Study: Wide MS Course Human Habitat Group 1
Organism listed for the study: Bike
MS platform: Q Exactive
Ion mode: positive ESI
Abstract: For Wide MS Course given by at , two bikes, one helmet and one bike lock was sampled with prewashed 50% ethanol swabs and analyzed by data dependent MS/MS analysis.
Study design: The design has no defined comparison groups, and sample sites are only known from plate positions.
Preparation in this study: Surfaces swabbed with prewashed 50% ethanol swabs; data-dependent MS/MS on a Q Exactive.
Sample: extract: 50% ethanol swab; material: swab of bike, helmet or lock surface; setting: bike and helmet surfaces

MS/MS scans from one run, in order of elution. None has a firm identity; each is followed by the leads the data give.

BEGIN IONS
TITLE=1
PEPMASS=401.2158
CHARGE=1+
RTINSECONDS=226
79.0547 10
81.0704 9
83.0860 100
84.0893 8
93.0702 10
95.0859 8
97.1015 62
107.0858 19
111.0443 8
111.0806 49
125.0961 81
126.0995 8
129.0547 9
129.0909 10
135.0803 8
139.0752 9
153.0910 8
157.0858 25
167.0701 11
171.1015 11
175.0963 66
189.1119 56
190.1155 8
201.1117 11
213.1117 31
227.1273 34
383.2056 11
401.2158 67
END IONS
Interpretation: Ion formula probably C20H33O8+. (p = 0.70).
Peak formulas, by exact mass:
- 79.0547: C6H7+
- 81.0704: C6H9+
- 83.0860: C6H11+
- 93.0702: C7H9+
- 95.0859: C7H11+
- 97.1015: C7H13+
- 107.0858: C8H11+
- 111.0443: C6H7O2+
- 111.0806: C7H11O+
- 125.0961: C8H13O+
- 129.0547: C6H9O3+
- 129.0909: C7H13O2+
- 139.0752: C8H11O2+
- 153.0910: C9H13O2+
- 157.0858: C8H13O3+
- 167.0701: C9H11O3+
- 171.1015: C9H15O3+
- 175.0963: C8H15O4+
- 189.1119: C9H17O4+
- 201.1117: C10H17O4+
- 213.1117: C11H17O4+
- 227.1273: C12H19O4+
- 383.2056: C20H31O7+ loss of H2O
- 401.2158: C20H33O8+ (precursor)

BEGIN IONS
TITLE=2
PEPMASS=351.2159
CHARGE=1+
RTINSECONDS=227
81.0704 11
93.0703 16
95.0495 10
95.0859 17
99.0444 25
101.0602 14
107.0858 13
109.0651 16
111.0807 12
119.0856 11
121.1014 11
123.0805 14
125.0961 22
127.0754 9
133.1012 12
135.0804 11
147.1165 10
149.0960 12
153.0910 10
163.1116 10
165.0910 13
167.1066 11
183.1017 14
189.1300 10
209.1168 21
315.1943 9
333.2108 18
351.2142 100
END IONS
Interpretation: Formula candidates: C20H31O5+ (94% of fragment height). Assuming C20H31O5+: fragment formulas: 209.1168 C12H17O3+, 183.1017 C10H15O3+, 167.1066 C10H15O2+, 165.0910 C10H13O2+, 163.1116 C11H15O+, 153.0910 C9H13O2+, 149.0960 C10H13O+, 147.1165 C11H15+, 133.1012 C10H13+, 127.0754 C7H11O2+, 125.0961 C8H13O+, 121.1014 C9H13+, 119.0856 C9H11+, 111.0807 C7H11O+, 109.0651 C7H9O+, 107.0858 C8H11+, 101.0602 C5H9O2+, 99.0444 C5H7O2+, 95.0859 C7H11+, 95.0495 C6H7O+, 93.0703 C7H9+, 81.0704 C6H9+. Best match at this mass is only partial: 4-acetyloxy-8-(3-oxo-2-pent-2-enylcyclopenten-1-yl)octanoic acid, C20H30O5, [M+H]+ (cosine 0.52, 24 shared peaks). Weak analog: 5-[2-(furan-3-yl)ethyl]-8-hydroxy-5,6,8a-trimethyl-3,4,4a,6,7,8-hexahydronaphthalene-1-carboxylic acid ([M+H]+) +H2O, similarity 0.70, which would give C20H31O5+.

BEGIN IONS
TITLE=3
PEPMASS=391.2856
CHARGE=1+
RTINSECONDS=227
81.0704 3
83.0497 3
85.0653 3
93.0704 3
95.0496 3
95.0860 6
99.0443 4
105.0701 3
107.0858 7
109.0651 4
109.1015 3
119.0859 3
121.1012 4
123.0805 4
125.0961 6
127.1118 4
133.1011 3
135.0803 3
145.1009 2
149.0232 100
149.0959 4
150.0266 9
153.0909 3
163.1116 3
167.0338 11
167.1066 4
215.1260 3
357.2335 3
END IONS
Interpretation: Ion formula probably C24H39O4+. A better scan would help confirm this. (p = 0.83).
Peak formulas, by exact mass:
- 95.0860: C7H11+
- 107.0858: C8H11+
- 109.0651: C7H9O+
- 125.0961: C8H13O+
- 149.0232: C8H5O3+
- 149.0959: C10H13O+
- 167.0338: C8H7O4+
- 167.1066: C10H15O2+

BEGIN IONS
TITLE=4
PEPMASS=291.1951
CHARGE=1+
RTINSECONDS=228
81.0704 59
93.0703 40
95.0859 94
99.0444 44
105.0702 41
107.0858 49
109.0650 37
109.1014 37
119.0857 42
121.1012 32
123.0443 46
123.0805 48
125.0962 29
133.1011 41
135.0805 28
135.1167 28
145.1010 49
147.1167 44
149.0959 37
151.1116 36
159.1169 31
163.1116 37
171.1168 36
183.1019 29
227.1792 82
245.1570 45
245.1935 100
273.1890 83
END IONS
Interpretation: Neutral losses: CH2O2 + H2O to 227.1792. Small ions: 171.1168 C13H15+, 159.1169 C12H15+, 147.1167 C11H15+, 145.1010 C11H13+, 135.1167 C10H15+, 133.1011 C10H13+, 125.0962 C8H13O+, 123.0443 C7H7O2+, 121.1012 C9H13+, 119.0857 C9H11+, 109.1014 C8H13+, 109.0650 C7H9O+, 107.0858 C8H11+, 105.0702 C8H9+, 99.0444 C5H7O2+, 95.0859 C7H11+, 93.0703 C7H9+, 81.0704 C6H9+. No formula scored well. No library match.

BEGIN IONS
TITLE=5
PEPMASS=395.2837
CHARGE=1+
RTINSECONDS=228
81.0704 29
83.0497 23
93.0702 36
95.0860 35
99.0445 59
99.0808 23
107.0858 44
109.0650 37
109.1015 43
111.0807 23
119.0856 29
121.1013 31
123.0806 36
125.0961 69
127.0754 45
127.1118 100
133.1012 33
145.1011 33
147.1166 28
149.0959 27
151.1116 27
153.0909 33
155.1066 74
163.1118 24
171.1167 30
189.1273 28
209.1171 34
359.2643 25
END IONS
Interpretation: Neutral losses: 2 H2O to 359.2643. Small ions: 171.1167 C13H15+, 163.1118 C11H15O+, 147.1166 C11H15+, 145.1011 C11H13+, 133.1012 C10H13+, 127.1118 C8H15O+, 127.0754 C7H11O2+, 125.0961 C8H13O+, 121.1013 C9H13+, 119.0856 C9H11+, 111.0807 C7H11O+, 109.1015 C8H13+, 109.0650 C7H9O+, 107.0858 C8H11+, 99.0808 C6H11O+, 99.0445 C5H7O2+, 95.0860 C7H11+, 93.0702 C7H9+, 83.0497 C5H7O+, 81.0704 C6H9+. No formula scored well. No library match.

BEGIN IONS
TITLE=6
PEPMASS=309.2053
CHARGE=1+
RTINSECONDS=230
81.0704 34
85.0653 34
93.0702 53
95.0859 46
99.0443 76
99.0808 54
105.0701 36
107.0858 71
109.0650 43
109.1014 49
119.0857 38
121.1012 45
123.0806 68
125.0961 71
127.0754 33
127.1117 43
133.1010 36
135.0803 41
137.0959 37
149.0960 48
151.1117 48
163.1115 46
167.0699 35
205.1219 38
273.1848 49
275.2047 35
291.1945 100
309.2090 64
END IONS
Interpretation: Neutral losses: H2O to 291.1945, 2 H2O to 273.1848. Small ions: 133.1010 C10H13+, 127.0754 C7H11O2+, 125.0961 C8H13O+, 121.1012 C9H13+, 119.0857 C9H11+, 109.1014 C8H13+, 109.0650 C7H9O+, 107.0858 C8H11+, 105.0701 C8H9+, 99.0808 C6H11O+, 99.0443 C5H7O2+, 95.0859 C7H11+, 93.0702 C7H9+, 85.0653 C5H9O+, 81.0704 C6H9+. No formula scored well. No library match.

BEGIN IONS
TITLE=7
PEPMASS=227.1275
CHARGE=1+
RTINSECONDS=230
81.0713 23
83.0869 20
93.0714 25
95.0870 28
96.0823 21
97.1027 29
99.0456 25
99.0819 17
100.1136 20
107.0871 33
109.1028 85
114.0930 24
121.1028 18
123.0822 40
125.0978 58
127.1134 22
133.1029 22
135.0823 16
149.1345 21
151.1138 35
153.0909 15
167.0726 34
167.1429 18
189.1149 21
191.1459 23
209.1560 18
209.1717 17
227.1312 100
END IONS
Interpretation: No formula scored well. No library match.

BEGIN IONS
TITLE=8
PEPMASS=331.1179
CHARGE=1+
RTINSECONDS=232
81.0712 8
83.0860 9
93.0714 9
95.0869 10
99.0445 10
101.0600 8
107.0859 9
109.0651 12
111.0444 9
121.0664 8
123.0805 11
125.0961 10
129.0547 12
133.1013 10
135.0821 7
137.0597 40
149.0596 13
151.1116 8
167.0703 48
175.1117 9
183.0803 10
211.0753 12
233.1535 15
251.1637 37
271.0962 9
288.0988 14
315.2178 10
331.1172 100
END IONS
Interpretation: Ion formula probably C18H19O6+. A better scan would help confirm this. (p = 0.88).
Peak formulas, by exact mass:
- 83.0860: C6H11+
- 99.0445: C5H7O2+
- 101.0600: C5H9O2+
- 107.0859: C8H11+
- 109.0651: C7H9O+
- 111.0444: C6H7O2+
- 125.0961: C8H13O+
- 129.0547: C6H9O3+
- 133.1013: C10H13+
- 137.0597: C8H9O2+
- 149.0596: C9H9O2+
- 151.1116: C10H15O+
- 167.0703: C9H11O3+
- 175.1117: C12H15O+
- 183.0803: C13H11O+
- 211.0753: C14H11O2+
- 271.0962: C16H15O4+ loss of C2H4O2
- 288.0988: C16H16O5+•
- 331.1172: C18H19O6+ (precursor)
